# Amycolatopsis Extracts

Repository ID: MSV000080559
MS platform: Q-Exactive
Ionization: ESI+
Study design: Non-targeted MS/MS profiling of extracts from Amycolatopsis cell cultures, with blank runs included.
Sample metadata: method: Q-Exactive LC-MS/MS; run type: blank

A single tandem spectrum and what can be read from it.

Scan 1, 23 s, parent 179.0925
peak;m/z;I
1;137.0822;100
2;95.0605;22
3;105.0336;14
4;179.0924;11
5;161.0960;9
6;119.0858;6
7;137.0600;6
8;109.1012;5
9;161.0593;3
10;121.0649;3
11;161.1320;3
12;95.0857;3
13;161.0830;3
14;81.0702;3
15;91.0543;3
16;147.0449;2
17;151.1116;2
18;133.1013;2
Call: Tentative composition C8H11N4O+. This scan alone may not settle the call. (p = 0.71).
Peak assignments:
95.0605 C5H7N2+ (C3H4N2O lost)
137.0822 C6H9N4+ (C2H2O lost)
179.0924 precursor
